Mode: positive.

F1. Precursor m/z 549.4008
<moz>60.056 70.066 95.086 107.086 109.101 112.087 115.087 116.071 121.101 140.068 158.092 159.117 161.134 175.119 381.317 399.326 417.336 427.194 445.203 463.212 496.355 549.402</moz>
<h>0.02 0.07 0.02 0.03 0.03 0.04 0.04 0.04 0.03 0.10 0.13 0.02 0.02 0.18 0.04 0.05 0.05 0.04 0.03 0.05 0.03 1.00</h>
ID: [M+H]+ of C30H52N4O5; probably Arg-UDCA, CC(CCC(=O)NC(CCCNC(=N)N)C(=O)O)C1CCC2C3C(O)CC4CC(O)CCC4(C)C3CCC12C or a near isomer. Likely class: Steroids and steroid derivatives. Eluted at 235 s.
Fragment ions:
549.402 C30H53N4O5+ (precursor)
496.355 C30H46N3O3+ (2 H2O + NH3 lost)
417.336 C27H45O3+
399.326 C27H43O2+
381.317 C27H41O+
175.119 C6H15N4O2+
161.134 C12H17+
159.117 C12H15+
158.092 C6H12N3O2+
121.101 C9H13+
116.071 C5H10NO2+
115.087 C5H11N2O+
112.087 C5H10N3+
109.101 C8H13+
107.086 C8H11+
95.086 C7H11+
70.066 C4H8N+

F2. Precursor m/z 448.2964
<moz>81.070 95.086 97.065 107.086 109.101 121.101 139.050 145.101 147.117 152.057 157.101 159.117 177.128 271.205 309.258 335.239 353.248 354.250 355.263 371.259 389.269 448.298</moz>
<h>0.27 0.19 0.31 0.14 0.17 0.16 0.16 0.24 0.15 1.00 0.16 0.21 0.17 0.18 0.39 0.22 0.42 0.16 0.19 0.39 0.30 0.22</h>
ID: Fragments with one fitting formula: 159.117 C12H15+, 157.101 C12H13+, 147.117 C11H15+, 145.101 C11H13+, 121.101 C9H13+, 109.101 C8H13+, 107.086 C8H11+, 95.086 C7H11+, 81.070 C6H9+. Eluted at 251 s.

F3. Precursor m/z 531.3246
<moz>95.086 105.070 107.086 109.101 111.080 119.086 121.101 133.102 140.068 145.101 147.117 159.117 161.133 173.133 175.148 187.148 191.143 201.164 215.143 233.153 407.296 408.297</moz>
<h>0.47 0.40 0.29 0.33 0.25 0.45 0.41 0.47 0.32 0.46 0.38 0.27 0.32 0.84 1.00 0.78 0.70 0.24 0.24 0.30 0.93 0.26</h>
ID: Fragments with one fitting formula: 173.133 C13H17+, 161.133 C12H17+, 159.117 C12H15+, 147.117 C11H15+, 145.101 C11H13+, 133.102 C10H13+, 121.101 C9H13+, 119.086 C9H11+, 109.101 C8H13+, 107.086 C8H11+, 105.070 C8H9+, 95.086 C7H11+. Formula candidates: C30H47N2O4S+ (96% of fragment height). Eluted at 276 s.

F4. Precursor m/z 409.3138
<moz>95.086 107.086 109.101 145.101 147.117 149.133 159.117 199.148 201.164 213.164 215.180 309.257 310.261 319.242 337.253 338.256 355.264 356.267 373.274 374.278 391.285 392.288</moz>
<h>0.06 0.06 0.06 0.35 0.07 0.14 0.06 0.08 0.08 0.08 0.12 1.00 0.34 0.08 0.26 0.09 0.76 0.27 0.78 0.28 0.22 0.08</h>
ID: Tentative composition C24H42NO4+. The selected precursor is its M+1 isotope peak. Eluted at 285 s.

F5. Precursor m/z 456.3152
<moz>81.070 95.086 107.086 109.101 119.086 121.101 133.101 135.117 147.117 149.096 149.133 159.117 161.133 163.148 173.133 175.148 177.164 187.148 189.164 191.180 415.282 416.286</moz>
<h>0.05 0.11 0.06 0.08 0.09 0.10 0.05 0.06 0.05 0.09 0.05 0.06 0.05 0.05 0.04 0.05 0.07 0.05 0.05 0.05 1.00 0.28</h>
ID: Fragments with one fitting formula: 161.133 C12H17+, 159.117 C12H15+, 149.133 C11H17+, 147.117 C11H15+, 135.117 C10H15+, 133.101 C10H13+, 121.101 C9H13+, 119.086 C9H11+, 109.101 C8H13+, 107.086 C8H11+, 95.086 C7H11+, 81.070 C6H9+. Eluted at 297 s.

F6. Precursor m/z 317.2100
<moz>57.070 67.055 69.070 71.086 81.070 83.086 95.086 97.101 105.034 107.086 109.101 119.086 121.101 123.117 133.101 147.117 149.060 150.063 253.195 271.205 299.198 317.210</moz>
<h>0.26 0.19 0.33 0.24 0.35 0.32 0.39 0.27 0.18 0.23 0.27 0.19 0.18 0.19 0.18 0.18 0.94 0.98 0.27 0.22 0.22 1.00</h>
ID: The ion is C18H30NaO3+. This ion alone may not settle the call. Eluted at 304 s.
Fragment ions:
317.210 C18H30NaO3+ (precursor)
299.198 C18H28NaO2+ (H2O lost)
271.205 C17H28NaO+ (CH2O2 lost)
149.060 C9H9O2+
147.117 C11H15+
133.101 C10H13+
123.117 C9H15+
121.101 C9H13+
119.086 C9H11+
109.101 C8H13+
107.086 C8H11+
105.034 C7H5O+
97.101 C7H13+
95.086 C7H11+
83.086 C6H11+
81.070 C6H9+
71.086 C5H11+
69.070 C5H9+
67.055 C5H7+
57.070 C4H9+

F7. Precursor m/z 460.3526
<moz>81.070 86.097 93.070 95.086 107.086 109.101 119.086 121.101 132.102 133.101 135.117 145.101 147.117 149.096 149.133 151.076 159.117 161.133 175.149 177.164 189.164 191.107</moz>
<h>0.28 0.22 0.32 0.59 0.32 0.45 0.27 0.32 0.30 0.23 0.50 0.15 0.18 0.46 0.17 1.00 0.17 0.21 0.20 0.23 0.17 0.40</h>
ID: Fragments with one fitting formula: 161.133 C12H17+, 159.117 C12H15+, 149.133 C11H17+, 147.117 C11H15+, 145.101 C11H13+, 135.117 C10H15+, 133.101 C10H13+, 121.101 C9H13+, 119.086 C9H11+, 109.101 C8H13+, 107.086 C8H11+, 95.086 C7H11+, 93.070 C7H9+, 86.097 C5H12N+, 81.070 C6H9+. Formula candidates: C27H46N3O3+ (100% of fragment height). Eluted at 310 s.

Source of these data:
Source: Mus musculus
Mass spectrometer: Q Exactive
Method: C18 UHPLC, Q Exactive, positive mode
Material: feces
Strain: C57BL/6N
Study: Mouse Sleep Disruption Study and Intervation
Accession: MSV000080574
